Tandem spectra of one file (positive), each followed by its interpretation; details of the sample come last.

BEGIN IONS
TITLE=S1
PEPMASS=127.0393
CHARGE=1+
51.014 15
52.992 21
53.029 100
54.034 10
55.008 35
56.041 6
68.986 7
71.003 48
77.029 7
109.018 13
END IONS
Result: Ion formula probably C6H7O3+. A better scan would help confirm this. Some main peaks are unassigned, so the spectrum may be mixed. Observed at 52 s.

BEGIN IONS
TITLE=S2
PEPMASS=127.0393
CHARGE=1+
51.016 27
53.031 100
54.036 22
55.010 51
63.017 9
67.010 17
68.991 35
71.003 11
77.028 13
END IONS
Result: Ion formula C6H7O3+; adduct and structure open. A better scan would help confirm this. Some main peaks are unassigned, so the spectrum may be mixed. Observed at 55 s.

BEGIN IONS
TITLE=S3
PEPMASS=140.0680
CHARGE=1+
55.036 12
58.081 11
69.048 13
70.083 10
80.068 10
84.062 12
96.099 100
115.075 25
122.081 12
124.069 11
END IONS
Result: Ion formula probably C5H11NNaO2+. A better scan would help confirm this. Observed at 56 s.

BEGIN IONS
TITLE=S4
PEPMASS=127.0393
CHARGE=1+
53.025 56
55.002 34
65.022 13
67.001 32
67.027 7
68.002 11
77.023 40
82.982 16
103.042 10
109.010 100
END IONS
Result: Ion formula probably C6H7O3+. A better scan would help confirm this. Observed at 57 s.

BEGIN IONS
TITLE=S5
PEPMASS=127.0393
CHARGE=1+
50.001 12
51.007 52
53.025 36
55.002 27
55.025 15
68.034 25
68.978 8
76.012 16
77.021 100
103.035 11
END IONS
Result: Ion formula probably C6H7O3+. A better scan would help confirm this. Some main peaks are unassigned, so the spectrum may be mixed. Observed at 57 s.

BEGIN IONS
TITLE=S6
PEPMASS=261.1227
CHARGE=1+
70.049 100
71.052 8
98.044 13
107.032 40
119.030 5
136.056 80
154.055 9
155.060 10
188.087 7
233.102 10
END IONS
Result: Ion formula C14H17N2O3+; adduct and structure open. A better scan would help confirm this. Some main peaks are unassigned, so the spectrum may be mixed. Observed at 57 s.

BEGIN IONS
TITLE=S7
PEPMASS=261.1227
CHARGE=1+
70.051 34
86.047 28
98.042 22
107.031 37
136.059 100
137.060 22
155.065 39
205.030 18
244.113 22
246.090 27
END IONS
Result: Ion formula C14H17N2O3+; adduct and structure open. A better scan would help confirm this. Observed at 59 s.

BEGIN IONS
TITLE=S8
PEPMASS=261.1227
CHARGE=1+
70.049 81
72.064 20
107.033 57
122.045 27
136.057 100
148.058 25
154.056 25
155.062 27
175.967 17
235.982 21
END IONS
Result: Ion formula C14H17N2O3+; adduct and structure open. A better scan would help confirm this. Some main peaks are unassigned, so the spectrum may be mixed. Observed at 59 s.

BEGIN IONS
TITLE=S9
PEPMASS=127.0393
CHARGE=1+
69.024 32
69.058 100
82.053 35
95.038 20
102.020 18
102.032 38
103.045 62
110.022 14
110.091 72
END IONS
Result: Ion formula probably C6H7O3+. A better scan would help confirm this. Observed at 61 s.

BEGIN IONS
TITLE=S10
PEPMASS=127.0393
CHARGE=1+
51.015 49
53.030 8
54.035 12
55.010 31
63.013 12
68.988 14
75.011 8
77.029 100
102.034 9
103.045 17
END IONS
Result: Ion formula probably C6H7O3+. A better scan would help confirm this. Some main peaks are unassigned, so the spectrum may be mixed. Observed at 61 s.

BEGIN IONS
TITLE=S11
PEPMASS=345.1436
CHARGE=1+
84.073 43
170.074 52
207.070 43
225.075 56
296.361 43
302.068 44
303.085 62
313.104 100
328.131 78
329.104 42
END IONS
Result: Ion formula C18H21N2O5+; adduct and structure open. A better scan would help confirm this. Observed at 61 s.

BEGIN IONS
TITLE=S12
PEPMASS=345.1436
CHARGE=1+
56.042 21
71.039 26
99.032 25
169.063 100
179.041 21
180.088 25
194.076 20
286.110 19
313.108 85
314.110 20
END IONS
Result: Ion formula C18H21N2O5+; adduct and structure open. A better scan would help confirm this. Observed at 61 s.

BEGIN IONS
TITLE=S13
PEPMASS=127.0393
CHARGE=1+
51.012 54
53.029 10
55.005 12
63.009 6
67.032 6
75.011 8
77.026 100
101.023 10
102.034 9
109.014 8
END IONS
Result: Ion formula probably C6H7O3+. A better scan would help confirm this. Some main peaks are unassigned, so the spectrum may be mixed. Observed at 63 s.

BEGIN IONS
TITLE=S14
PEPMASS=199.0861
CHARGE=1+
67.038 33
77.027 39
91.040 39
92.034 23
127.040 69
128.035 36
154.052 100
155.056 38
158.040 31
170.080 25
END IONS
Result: Likely formula C12H10N2O ([M+H]+, ion C12H11N2O+). A better scan would help confirm this. Observed at 63 s.
Chance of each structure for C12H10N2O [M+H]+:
OCc1nccc2c1[nH]c1ccccc12, p=18%
9H-pyrido[3,4-b]indol-3-ylmethanol, OCc1cc2c(cn1)[nH]c1ccccc12, p=11%
other, p=71%

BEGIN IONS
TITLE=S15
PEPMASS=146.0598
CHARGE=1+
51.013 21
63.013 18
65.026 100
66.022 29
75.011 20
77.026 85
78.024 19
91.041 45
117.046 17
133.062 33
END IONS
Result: Ion formula probably C9H8NO+. Observed at 64 s.

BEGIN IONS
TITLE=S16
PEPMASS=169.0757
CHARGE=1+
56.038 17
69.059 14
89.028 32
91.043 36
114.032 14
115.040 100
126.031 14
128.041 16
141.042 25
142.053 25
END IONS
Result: Likely formula C11H8N2 ([M+H]+, ion C11H9N2+). A better scan would help confirm this. Observed at 65 s.
Chance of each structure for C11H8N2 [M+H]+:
Norharman, c1ccc2c(c1)[nH]c1cnccc12, p=35%
5-Carboline, c1ccc2c(c1)[nH]c1ccncc12, p=4%
Carboline, c1ccc2c(c1)[nH]c1ncccc12, p=4%
N#CC1C2=CC=NC2=CC2=CCC21, p=3%
other, p=54%

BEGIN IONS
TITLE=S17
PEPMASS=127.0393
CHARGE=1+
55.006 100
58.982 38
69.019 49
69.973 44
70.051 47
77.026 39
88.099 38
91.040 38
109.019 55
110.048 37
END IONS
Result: Ion formula probably C6H7O3+. A better scan would help confirm this. Observed at 66 s.

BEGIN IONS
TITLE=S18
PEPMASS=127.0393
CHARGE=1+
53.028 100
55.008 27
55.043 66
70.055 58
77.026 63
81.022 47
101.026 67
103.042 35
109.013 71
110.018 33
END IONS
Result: Ion formula probably C6H7O3+. A better scan would help confirm this. Some main peaks are unassigned, so the spectrum may be mixed. Observed at 66 s.

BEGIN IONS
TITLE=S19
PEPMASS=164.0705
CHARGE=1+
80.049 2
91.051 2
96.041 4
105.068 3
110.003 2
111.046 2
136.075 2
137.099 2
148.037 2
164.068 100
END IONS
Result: Ion formula probably C9H10NO2+. Observed at 67 s.

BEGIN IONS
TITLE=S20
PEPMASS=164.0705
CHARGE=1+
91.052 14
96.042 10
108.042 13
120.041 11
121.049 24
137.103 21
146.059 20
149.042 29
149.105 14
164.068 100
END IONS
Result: Mass differences fit H2O to 146.059. Observed at 67 s.

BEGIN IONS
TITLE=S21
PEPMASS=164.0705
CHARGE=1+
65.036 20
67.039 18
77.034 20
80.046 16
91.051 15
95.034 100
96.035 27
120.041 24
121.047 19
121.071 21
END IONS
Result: Ion formula probably C9H10NO2+. Some main peaks are unassigned, so the spectrum may be mixed. Observed at 67 s.

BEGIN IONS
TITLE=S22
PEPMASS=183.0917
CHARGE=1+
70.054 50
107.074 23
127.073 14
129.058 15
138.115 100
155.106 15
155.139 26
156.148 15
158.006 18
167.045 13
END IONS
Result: Ion formula C12H11N2+; adduct and structure open. A better scan would help confirm this. Observed at 68 s.

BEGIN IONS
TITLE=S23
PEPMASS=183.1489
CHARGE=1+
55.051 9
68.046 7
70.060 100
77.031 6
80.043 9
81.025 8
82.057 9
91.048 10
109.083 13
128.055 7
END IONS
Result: Ion formula probably C10H19N2O+. A better scan would help confirm this. Some main peaks are unassigned, so the spectrum may be mixed. Observed at 70 s.

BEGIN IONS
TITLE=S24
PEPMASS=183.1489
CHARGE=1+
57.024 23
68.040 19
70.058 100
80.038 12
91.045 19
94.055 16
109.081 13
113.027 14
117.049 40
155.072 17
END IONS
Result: Ion formula C10H19N2O+; adduct and structure open. A better scan would help confirm this. Some main peaks are unassigned, so the spectrum may be mixed. Observed at 71 s.

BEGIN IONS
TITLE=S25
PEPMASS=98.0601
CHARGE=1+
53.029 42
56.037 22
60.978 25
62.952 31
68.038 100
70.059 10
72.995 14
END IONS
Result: Ion formula C5H8NO+; adduct and structure open. A better scan would help confirm this. Some main peaks are unassigned, so the spectrum may be mixed. Observed at 72 s.

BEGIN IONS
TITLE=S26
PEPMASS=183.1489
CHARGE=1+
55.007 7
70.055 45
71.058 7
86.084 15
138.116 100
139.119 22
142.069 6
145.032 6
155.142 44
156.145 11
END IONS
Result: Ion formula C10H19N2O+; adduct and structure open. A better scan would help confirm this. Observed at 72 s.

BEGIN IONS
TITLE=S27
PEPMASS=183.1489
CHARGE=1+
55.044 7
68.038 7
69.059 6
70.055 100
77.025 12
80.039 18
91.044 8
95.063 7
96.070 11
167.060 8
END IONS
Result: Ion formula probably C10H19N2O+. A better scan would help confirm this. Some main peaks are unassigned, so the spectrum may be mixed. Observed at 72 s.

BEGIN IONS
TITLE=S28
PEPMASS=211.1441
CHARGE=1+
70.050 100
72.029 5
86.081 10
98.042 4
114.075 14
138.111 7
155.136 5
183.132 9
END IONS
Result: Ion formula probably C11H19N2O2+. A better scan would help confirm this. Some main peaks are unassigned, so the spectrum may be mixed. Observed at 73 s.

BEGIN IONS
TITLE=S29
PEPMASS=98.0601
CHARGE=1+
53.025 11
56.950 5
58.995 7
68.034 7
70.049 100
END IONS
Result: Ion formula probably C5H8NO+. A better scan would help confirm this. Some main peaks are unassigned, so the spectrum may be mixed. Observed at 73 s.

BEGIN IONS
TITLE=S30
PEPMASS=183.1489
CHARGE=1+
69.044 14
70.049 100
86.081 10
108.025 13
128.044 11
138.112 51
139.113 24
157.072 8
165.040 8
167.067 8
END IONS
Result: Ion formula probably C10H19N2O+. A better scan would help confirm this. Some main peaks are unassigned, so the spectrum may be mixed. Observed at 73 s.

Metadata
Species: Antarctic bacteria
Instrument: Agilent QTOF
Dataset: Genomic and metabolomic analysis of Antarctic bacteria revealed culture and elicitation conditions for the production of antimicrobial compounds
